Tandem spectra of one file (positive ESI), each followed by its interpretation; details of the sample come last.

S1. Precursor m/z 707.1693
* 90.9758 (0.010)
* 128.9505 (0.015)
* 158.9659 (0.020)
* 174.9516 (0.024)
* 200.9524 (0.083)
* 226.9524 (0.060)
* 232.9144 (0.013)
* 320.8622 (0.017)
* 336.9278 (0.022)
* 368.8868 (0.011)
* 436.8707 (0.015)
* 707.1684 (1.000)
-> Likely siloxane background ion. A better scan would help confirm this. Eluted at 9.4 min.

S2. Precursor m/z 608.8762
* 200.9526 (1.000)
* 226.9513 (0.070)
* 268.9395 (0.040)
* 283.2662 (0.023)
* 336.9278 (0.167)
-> Likely inorganic or metal-containing ion. Eluted at 9.4 min.

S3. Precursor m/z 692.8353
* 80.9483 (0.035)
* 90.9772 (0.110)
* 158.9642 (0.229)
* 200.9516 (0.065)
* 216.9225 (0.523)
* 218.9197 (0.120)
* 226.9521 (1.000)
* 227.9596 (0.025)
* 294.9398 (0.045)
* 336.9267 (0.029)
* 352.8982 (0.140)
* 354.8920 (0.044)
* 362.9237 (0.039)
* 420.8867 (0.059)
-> Likely inorganic or metal-containing ion. Eluted at 10.4 min.

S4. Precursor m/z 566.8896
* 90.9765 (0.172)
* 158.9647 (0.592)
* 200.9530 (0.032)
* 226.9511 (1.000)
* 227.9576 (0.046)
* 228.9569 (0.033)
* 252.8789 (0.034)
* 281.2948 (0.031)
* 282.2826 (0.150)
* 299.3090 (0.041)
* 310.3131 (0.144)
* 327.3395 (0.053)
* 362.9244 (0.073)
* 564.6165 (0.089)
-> Likely salt cluster ion: C8O8F12Na5+. Eluted at 9.9 min.

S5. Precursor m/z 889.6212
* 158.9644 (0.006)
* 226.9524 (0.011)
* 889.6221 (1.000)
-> Tentative composition C46H90NaO14+. A better scan would help confirm this. Eluted at 9.6 min.

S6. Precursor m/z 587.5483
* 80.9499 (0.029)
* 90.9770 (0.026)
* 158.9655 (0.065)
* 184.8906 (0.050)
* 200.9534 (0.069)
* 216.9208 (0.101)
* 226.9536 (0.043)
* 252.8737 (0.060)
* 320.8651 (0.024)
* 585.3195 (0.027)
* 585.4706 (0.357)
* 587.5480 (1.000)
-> Likely inorganic or metal-containing ion. Eluted at 9.7 min.

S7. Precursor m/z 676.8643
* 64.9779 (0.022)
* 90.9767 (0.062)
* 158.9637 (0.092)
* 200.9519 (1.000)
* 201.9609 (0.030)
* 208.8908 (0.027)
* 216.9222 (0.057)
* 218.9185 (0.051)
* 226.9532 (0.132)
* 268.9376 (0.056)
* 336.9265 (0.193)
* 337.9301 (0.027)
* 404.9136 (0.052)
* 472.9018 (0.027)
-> Likely inorganic or metal-containing ion. Eluted at 10.2 min.

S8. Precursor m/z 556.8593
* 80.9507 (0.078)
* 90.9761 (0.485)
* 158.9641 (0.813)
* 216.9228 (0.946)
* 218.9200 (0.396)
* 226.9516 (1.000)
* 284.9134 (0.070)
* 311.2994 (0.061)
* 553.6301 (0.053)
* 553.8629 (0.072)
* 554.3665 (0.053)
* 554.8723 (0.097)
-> Likely inorganic or metal-containing ion. Eluted at 10.2 min.

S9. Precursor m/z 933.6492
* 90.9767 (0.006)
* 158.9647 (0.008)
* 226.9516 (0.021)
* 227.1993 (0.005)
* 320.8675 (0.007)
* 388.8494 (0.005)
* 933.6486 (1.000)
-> Tentative composition C48H94NaO15+. This ion alone may not settle the call. Eluted at 9.6 min.

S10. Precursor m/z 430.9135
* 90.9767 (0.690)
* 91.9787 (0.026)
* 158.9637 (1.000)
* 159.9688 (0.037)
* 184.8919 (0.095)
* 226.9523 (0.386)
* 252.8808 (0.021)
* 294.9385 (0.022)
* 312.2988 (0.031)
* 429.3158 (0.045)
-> Likely salt cluster ion: C6H6O12Na7+. Eluted at 10.1 min.

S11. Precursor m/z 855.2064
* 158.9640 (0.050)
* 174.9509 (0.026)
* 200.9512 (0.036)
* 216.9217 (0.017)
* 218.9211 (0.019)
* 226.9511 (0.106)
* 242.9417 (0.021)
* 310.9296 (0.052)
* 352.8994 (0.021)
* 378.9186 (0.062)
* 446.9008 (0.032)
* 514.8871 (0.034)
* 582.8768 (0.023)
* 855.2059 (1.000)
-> Likely siloxane background ion. A better scan would help confirm this. Eluted at 10.2 min.

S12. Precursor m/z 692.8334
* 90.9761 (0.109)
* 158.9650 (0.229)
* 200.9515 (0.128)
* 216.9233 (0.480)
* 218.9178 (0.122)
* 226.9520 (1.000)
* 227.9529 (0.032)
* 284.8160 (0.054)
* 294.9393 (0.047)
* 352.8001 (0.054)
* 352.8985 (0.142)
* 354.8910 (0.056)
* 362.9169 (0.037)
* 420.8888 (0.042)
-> Likely inorganic or metal-containing ion. Eluted at 9.9 min.

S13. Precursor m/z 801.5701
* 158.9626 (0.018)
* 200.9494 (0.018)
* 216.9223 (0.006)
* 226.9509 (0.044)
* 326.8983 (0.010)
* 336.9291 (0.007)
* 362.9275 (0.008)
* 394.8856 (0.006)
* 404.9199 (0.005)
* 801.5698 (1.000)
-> Tentative composition C42H82NaO12+. This ion alone may not settle the call. Eluted at 9.7 min.

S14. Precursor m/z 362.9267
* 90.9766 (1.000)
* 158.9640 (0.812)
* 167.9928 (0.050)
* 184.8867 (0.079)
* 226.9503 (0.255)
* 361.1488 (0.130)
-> Likely inorganic or metal-containing ion. Eluted at 9.8 min.

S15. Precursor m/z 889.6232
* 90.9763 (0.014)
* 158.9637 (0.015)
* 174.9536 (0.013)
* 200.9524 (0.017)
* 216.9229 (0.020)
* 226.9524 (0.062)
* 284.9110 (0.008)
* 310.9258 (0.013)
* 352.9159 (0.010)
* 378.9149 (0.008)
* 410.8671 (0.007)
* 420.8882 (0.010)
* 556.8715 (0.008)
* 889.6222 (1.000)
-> Tentative composition C46H90NaO14+. A better scan would help confirm this. Eluted at 9.6 min.

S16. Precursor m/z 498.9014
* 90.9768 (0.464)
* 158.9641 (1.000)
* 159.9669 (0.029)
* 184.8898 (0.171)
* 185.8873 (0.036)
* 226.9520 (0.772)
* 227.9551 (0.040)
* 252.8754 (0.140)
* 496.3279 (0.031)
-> Likely salt cluster ion: C7H3O10F6Na6+. Eluted at 9.8 min.

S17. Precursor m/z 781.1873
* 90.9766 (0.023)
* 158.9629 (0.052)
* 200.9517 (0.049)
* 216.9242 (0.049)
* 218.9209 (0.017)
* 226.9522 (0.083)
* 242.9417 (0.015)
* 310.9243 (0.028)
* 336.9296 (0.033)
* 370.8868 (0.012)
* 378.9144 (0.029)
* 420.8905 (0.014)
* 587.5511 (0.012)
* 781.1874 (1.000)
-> Likely siloxane background ion. A better scan would help confirm this. Eluted at 9.8 min.

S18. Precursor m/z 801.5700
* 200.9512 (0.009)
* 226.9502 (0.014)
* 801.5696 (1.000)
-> Tentative composition C42H82NaO12+. This ion alone may not settle the call. Eluted at 9.7 min.

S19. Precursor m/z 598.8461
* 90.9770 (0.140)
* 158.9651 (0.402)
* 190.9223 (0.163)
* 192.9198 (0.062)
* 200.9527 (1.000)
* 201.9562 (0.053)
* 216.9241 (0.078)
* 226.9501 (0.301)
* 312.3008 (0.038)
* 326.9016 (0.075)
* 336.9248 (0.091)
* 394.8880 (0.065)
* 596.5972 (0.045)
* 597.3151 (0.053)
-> Likely inorganic or metal-containing ion. Eluted at 10.2 min.

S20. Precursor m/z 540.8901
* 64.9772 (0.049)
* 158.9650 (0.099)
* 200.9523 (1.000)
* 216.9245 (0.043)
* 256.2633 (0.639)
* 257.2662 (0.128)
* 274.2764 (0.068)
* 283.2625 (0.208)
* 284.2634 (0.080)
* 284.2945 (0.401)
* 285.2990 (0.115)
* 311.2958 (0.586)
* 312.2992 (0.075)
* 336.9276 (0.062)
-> Likely inorganic or metal-containing ion. A better scan would help confirm this. Eluted at 9.9 min.

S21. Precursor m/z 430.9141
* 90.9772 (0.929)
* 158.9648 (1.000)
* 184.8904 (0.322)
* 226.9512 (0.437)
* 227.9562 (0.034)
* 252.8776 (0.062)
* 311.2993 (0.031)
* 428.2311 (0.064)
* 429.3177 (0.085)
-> Likely salt cluster ion: C6H6O12Na7+. Eluted at 9.6 min.

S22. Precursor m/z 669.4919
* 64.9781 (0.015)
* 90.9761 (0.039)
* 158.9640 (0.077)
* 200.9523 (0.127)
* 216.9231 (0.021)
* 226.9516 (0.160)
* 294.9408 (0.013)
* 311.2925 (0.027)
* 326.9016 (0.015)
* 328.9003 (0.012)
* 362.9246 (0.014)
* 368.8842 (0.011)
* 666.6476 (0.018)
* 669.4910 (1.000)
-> Tentative composition C36H70NaO9+. This ion alone may not settle the call. Eluted at 9.8 min.

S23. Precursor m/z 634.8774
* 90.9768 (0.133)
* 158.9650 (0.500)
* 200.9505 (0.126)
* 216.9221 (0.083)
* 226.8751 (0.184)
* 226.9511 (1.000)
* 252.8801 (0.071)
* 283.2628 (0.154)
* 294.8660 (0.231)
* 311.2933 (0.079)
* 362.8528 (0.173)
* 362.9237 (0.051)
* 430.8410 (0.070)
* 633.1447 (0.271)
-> Likely inorganic or metal-containing ion. Eluted at 9.5 min.

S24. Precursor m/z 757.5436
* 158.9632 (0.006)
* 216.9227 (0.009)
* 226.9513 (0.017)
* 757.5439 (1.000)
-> Tentative composition C40H78NaO11+. This ion alone may not settle the call. Eluted at 9.7 min.

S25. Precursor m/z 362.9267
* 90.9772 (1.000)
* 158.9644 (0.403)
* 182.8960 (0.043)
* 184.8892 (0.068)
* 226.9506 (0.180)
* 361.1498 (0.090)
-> Likely inorganic or metal-containing ion. Eluted at 10.3 min.

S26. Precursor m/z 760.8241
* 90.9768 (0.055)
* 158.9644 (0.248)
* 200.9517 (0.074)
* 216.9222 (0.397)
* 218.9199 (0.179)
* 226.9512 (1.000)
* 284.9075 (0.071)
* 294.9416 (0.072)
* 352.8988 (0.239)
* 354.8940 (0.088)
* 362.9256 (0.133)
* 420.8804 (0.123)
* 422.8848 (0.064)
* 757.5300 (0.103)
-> Likely salt cluster ion: C10H10O20ClNa12+. Eluted at 10.3 min.

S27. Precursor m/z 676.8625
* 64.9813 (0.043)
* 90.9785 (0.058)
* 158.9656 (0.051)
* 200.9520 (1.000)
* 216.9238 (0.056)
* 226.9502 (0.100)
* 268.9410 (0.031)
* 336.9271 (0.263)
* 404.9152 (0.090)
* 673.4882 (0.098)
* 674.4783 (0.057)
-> Likely inorganic or metal-containing ion. Eluted at 9.4 min.

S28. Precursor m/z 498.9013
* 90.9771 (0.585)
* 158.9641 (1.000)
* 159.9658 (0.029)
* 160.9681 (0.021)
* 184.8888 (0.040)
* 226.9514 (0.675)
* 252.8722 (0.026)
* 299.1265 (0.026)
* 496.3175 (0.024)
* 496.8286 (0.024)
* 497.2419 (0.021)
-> Likely salt cluster ion: C7H3O10F6Na6+. Eluted at 10.3 min.

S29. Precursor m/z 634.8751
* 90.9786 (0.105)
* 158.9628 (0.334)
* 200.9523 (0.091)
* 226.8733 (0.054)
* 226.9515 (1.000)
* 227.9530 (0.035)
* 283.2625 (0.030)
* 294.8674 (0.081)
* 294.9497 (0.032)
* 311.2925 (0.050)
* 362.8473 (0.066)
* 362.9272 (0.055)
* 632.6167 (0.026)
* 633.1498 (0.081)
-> Likely inorganic or metal-containing ion. Eluted at 10.1 min.

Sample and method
Source given for the study: Marine Sediment
MS platform: impact
This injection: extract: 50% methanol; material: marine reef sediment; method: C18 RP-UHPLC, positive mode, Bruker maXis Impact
Project: SEED Sediment Samples Dec 2018
Accession: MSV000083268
